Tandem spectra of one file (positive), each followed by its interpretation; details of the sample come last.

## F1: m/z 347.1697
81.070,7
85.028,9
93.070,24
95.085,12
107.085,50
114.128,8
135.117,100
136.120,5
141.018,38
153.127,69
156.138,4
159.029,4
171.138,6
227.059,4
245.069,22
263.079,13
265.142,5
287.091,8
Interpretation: C16H27O8+; most likely C16H26O8 as [M+H]+. No structure assigned. RT 3.2 min.
Fragment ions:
265.142: C15H21O4+ loss of CH6O4
171.138: C10H19O2+ loss of C6H8O6
159.029: C6H7O5+ loss of C10H20O3
153.127: C10H17O+ loss of C6H10O7
141.018: C6H5O4+
135.117: C10H15+
107.085: C8H11+
95.085: C7H11+
93.070: C7H9+
85.028: C4H5O2+
81.070: C6H9+

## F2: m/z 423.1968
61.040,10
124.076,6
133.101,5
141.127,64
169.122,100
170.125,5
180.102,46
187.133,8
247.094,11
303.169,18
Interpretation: Fragments with one fitting formula: 169.122 C10H17O2+, 141.127 C9H17O+, 124.076 C7H10NO+. Formula: undetermined. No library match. RT 3.2 min.

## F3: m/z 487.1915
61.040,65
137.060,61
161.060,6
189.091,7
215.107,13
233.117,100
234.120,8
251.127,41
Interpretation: Tentative formulas, best first: C21H31N2O11+ 0.61. If C21H31N2O11+: main product ions: 251.127 C14H19O4+, 233.117 C14H17O3+, 215.107 C14H15O2+, 189.091 C12H13O2+, 161.060 C10H9O2+, 137.060 C8H9O2+. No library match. RT 3.2 min.

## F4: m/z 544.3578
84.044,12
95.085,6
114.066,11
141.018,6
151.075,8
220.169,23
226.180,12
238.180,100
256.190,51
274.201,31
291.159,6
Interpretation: Fragments with one fitting formula: 114.066 C4H8N3O+, 95.085 C7H11+, 84.044 C4H6NO+. Tentative formulas, best first: C27H50N3O8+ 0.39. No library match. RT 3.2 min.

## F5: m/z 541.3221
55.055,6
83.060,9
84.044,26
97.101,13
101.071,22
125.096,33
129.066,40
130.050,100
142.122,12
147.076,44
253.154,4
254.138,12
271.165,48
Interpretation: Ion formula probably C26H45N4O8+. Likely class: Carboxylic acids and derivatives. RT 3.2 min.
Fragment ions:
271.165: C13H23N2O4+
254.138: C13H20NO4+
253.154: C13H21N2O3+
147.076: C5H11N2O3+
142.122: C8H16NO+
130.050: C5H8NO3+
129.066: C5H9N2O2+
125.096: C8H13O+
101.071: C4H9N2O+
97.101: C7H13+
84.044: C4H6NO+
83.060: C4H7N2+
55.055: C4H7+

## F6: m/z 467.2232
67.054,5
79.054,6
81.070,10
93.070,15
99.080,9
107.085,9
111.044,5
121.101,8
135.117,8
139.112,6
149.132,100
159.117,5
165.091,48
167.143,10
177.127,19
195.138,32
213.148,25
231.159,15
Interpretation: Ion formula probably C19H35N2O11+. RT 3.3 min.
Fragment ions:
231.159: C12H23O4+
213.148: C12H21O3+
195.138: C12H19O2+
177.127: C12H17O+
167.143: C11H19O+
165.091: C10H13O2+
159.117: C12H15+
149.132: C11H17+
139.112: C9H15O+
135.117: C10H15+
121.101: C9H13+
111.044: C6H7O2+
107.085: C8H11+
99.080: C6H11O+
93.070: C7H9+
81.070: C6H9+
79.054: C6H7+
67.054: C5H7+

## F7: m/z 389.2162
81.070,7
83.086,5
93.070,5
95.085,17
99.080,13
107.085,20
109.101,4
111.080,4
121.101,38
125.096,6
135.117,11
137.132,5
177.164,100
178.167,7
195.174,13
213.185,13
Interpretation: C19H33O8+; most likely C19H32O8 as [M+H]+. No structure assigned. RT 3.2 min.
Fragment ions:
213.185: C13H25O2+ loss of C6H8O6
195.174: C13H23O+ loss of C6H10O7
177.164: C13H21+
137.132: C10H17+
135.117: C10H15+
125.096: C8H13O+
121.101: C9H13+
111.080: C7H11O+
109.101: C8H13+
107.085: C8H11+
99.080: C6H11O+
95.085: C7H11+
93.070: C7H9+
83.086: C6H11+
81.070: C6H9+

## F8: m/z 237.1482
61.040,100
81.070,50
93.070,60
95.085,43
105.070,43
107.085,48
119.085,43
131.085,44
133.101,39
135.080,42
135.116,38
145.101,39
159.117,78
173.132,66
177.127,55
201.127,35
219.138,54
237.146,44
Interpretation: Ion formula C14H21O3+; adduct and structure open. RT 3.3 min.
Fragment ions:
237.146: precursor
219.138: C14H19O2+ loss of H2O
201.127: C14H17O+ loss of 2 H2O
177.127: C12H17O+ loss of C2H4O2
173.132: C13H17+ loss of CH2O2 + H2O
159.117: C12H15+ loss of C2H6O3
145.101: C11H13+ loss of C3H8O3
135.116: C10H15+ loss of C4H6O3
135.080: C9H11O+ loss of C5H10O2
133.101: C10H13+ loss of C4H8O3
131.085: C10H11+ loss of C4H10O3
119.085: C9H11+ loss of C5H10O3
107.085: C8H11+ loss of C6H10O3
105.070: C8H9+ loss of C6H12O3
95.085: C7H11+ loss of C7H10O3
93.070: C7H9+ loss of C7H12O3
81.070: C6H9+ loss of C8H12O3

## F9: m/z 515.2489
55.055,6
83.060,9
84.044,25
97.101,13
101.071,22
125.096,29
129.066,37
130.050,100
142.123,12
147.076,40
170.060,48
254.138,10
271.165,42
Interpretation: Ion formula probably C26H35N4O7+. Likely class: Carboxylic acids and derivatives. RT 3.2 min.
Fragment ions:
271.165: C13H23N2O4+
254.138: C13H20NO4+
170.060: C11H8NO+
147.076: C5H11N2O3+
142.123: C8H16NO+
130.050: C5H8NO3+
129.066: C5H9N2O2+
125.096: C8H13O+
101.071: C4H9N2O+
97.101: C7H13+
84.044: C4H6NO+
83.060: C4H7N2+
55.055: C4H7+

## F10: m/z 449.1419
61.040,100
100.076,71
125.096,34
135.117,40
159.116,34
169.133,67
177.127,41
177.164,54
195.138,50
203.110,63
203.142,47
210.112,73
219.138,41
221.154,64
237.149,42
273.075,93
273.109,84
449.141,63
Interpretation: C20H26NaO10+; most likely C20H26O10 as [M+Na]+. No structure assigned. This scan alone may not settle the call. RT 3.2 min.
Fragment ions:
449.141: precursor
273.109: C14H18NaO4+ loss of C6H8O6
273.075: C15H13O5+ loss of C5H13NaO5
237.149: C14H21O3+
221.154: C14H21O2+
219.138: C14H19O2+
203.142: C14H19O+
195.138: C12H19O2+
177.164: C13H21+
177.127: C12H17O+
159.116: C12H15+
135.117: C10H15+
125.096: C8H13O+

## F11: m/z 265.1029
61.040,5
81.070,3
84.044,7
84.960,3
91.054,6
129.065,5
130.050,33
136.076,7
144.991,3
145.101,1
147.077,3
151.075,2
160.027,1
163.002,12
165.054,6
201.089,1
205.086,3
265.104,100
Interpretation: Ion formula probably C12H18NaO5+. This scan alone may not settle the call. RT 3.2 min.

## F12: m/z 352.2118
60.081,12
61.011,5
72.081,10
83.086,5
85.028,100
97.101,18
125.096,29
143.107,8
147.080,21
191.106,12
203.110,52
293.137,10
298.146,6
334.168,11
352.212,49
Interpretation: C19H30NO5+; most likely C19H29NO5 as [M+H]+. No structure assigned. Likely class: Fatty Acyls. RT 3.3 min.
Fragment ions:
352.212: precursor
293.137: C16H21O5+ loss of C3H9N
191.106: C12H15O2+ loss of C7H15NO3
147.080: C10H11O+
143.107: C8H15O2+
125.096: C8H13O+
97.101: C7H13+
85.028: C4H5O2+
83.086: C6H11+
72.081: C4H10N+
60.081: C3H10N+

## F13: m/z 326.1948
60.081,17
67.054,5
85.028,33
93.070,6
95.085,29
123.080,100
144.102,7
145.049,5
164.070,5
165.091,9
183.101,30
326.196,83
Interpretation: A weak lead: CAR 10:3;O, C17H27NO5, [M+H]+. RT 3.1 min.
Fragment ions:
326.196: precursor
183.101: C10H15O3+ loss of C7H13NO2
165.091: C10H13O2+ loss of C7H15NO3
164.070: C9H10NO2+ loss of C8H18O3
145.049: C6H9O4+ loss of C11H19NO
144.102: C7H14NO2+ loss of C10H14O3
123.080: C8H11O+
95.085: C7H11+
93.070: C7H9+
85.028: C4H5O2+
67.054: C5H7+
60.081: C3H10N+

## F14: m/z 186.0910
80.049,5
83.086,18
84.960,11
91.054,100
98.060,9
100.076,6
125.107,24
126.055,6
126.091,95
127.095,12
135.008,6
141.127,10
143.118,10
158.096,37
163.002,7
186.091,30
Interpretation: C12H12NO+; most likely C12H11NO as [M+H]+. No structure assigned. RT 3.2 min.

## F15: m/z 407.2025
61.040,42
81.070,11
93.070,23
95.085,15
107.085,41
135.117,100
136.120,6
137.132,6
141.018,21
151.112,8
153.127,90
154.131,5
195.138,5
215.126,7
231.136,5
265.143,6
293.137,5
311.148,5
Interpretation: Fragments with one fitting formula: 153.127 C10H17O+, 151.112 C10H15O+, 137.132 C10H17+, 135.117 C10H15+, 107.085 C8H11+, 95.085 C7H11+, 93.070 C7H9+, 81.070 C6H9+. Tentative formulas, best first: C17H31N2O9+ 0.17. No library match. RT 3.2 min.

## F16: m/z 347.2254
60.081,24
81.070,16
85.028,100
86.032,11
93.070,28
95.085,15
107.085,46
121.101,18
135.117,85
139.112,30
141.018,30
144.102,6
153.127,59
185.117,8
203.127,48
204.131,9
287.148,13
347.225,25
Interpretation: Fragments with one fitting formula: 153.127 C10H17O+, 144.102 C7H14NO2+, 139.112 C9H15O+, 135.117 C10H15+, 121.101 C9H13+, 107.085 C8H11+, 95.085 C7H11+, 93.070 C7H9+, 85.028 C4H5O2+, 81.070 C6H9+, 60.081 C3H10N+. Formula: undetermined. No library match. RT 3.2 min.

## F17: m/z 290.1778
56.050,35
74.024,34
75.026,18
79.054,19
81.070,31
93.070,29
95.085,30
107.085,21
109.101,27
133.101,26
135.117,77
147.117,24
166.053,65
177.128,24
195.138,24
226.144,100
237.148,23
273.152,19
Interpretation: Ion formula C14H28NO3S+; adduct and structure open. This scan alone may not settle the call. RT 3.2 min.
Fragment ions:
273.152: C14H25O3S+ loss of NH3
226.144: C12H20NO3+ loss of C2H8S
195.138: C12H19O2+ loss of C2H9NOS
177.128: C12H17O+ loss of C2H11NO2S
166.053: C5H12NO3S+ loss of C9H16
147.117: C11H15+ loss of C3H13NO3S
135.117: C10H15+ loss of C4H13NO3S
133.101: C10H13+ loss of C4H15NO3S
109.101: C8H13+ loss of C6H15NO3S
107.085: C8H11+ loss of C6H17NO3S
95.085: C7H11+ loss of C7H17NO3S
93.070: C7H9+ loss of C7H19NO3S
81.070: C6H9+
79.054: C6H7+
75.026: C3H7S+

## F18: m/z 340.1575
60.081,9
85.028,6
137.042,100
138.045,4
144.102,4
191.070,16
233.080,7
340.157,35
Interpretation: C17H26NO4S+; most likely C17H26NO4S as [M]+. No structure assigned. RT 3.3 min.
Fragment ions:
340.157: precursor
233.080: C13H13O4+ loss of C4H13NS
191.070: C11H11O3+ loss of C6H15NOS
144.102: C7H14NO2+ loss of C10H12O2S
137.042: C8H9S+
85.028: C4H5O2+
60.081: C3H10N+
Chance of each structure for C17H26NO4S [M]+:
CSC(CC(=O)OC(CC(=O)O)C[N+](C)(C)C)c1ccccc1 (in silico) (16%)
not listed (84%)

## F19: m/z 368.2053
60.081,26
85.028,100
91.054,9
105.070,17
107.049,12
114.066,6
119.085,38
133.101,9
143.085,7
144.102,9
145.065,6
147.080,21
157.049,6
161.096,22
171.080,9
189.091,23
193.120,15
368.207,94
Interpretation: A weak lead: CAR 12:4;O2, C19H29NO6, [M+H]+. RT 3.2 min.
Fragment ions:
368.207: precursor
189.091: C12H13O2+ loss of C7H17NO4
171.080: C12H11O+ loss of C7H19NO5
161.096: C11H13O+
157.049: C7H9O4+
147.080: C10H11O+
145.065: C10H9O+
144.102: C7H14NO2+
143.085: C11H11+
133.101: C10H13+
119.085: C9H11+
107.049: C7H7O+
105.070: C8H9+
91.054: C7H7+
85.028: C4H5O2+
60.081: C3H10N+

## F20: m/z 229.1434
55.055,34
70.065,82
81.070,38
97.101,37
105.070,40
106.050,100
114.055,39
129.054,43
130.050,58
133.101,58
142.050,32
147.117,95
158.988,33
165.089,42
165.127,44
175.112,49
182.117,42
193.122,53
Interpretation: Mass differences fit 2 H2O to 193.122, 3 H2O to 175.112, CH2O2 + H2O to 165.127, C5H8O4 to 97.101. Fragments with one fitting formula: 165.127 C11H17O+, 129.054 C6H9O3+, 97.101 C7H13+, 81.070 C6H9+, 70.065 C4H8N+, 55.055 C4H7+. Formula: undetermined. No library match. RT 3.2 min.

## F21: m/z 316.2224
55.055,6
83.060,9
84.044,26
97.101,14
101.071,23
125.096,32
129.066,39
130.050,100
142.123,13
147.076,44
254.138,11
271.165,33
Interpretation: C15H30N3O4+; most likely C15H26N2O4 as [M+NH4]+. No structure assigned. Likely class: Carboxylic acids and derivatives. RT 3.2 min.
Fragment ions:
271.165: C13H23N2O4+ loss of C2H7N
147.076: C5H11N2O3+ loss of C10H19NO
142.123: C8H16NO+ loss of C7H14N2O3
130.050: C5H8NO3+ loss of C10H22N2O
129.066: C5H9N2O2+ loss of C10H21NO2
125.096: C8H13O+ loss of C7H17N3O3
101.071: C4H9N2O+
97.101: C7H13+
84.044: C4H6NO+
83.060: C4H7N2+
55.055: C4H7+

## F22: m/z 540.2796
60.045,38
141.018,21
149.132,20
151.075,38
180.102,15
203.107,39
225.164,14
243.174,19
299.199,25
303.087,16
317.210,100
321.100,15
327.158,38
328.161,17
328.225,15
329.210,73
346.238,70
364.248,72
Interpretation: Ion formula probably C27H42NO10+. RT 3.3 min.
Fragment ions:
364.248: C21H34NO4+ loss of C6H8O6
346.238: C21H32NO3+ loss of C6H10O7
329.210: C21H29O3+
317.210: C20H29O3+
299.199: C20H27O2+
243.174: C17H23O+
225.164: C17H21+
203.107: C13H15O2+
180.102: C10H14NO2+
151.075: C9H11O2+
149.132: C11H17+
141.018: C6H5O4+
60.045: C2H6NO+

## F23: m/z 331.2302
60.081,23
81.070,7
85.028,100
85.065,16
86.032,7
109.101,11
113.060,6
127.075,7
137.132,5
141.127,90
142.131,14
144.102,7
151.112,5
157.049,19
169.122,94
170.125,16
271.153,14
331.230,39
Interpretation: A weak lead: CAR 10:1;O, C17H31NO5, [M+H]+. The selected precursor is its M+1 isotope peak. RT 3.3 min.

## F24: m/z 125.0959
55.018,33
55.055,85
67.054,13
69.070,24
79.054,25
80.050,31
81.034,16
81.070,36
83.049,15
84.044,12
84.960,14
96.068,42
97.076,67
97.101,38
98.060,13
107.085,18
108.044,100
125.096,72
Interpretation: Ion formula C8H13O+; adduct and structure open. Possibly formed in the source. RT 3.2 min.
Fragment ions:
125.096: precursor
107.085: C8H11+ loss of H2O
97.101: C7H13+ loss of CO
83.049: C5H7O+ loss of C3H6
81.070: C6H9+ loss of C2H4O
81.034: C5H5O+ loss of C3H8
79.054: C6H7+ loss of C2H6O
69.070: C5H9+ loss of C3H4O
67.054: C5H7+ loss of C3H6O
55.055: C4H7+ loss of C4H6O
55.018: C3H3O+ loss of C5H10

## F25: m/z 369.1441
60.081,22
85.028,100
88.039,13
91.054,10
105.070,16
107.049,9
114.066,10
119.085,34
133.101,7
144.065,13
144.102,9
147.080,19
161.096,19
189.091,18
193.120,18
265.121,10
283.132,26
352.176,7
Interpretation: Tentative formulas, best first: C20H21N2O5+ 0.62. If right, neutral C20H20N2O5, [M+H]+. If C20H21N2O5+: assigned ions: 283.132 C18H19O3+, 265.121 C18H17O2+, 189.091 C12H13O2+, 161.096 C11H13O+, 147.080 C10H11O+, 144.102 C7H14NO2+, 144.065 C6H10NO3+, 133.101 C10H13+, 119.085 C9H11+, 107.049 C7H7O+, 105.070 C8H9+, 91.054 C7H7+, 88.039 C3H6NO2+, 85.028 C4H5O2+, 60.081 C3H10N+. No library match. RT 3.2 min.

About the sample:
Organism or sample type: Homo sapiens
MS platform: Q Exactive
Method: C18 RP-UHPLC, positive mode, Q Exactive
Clinical group: no diabetes, overweight
Material: urine
Study: IIN - Seed Urine Data
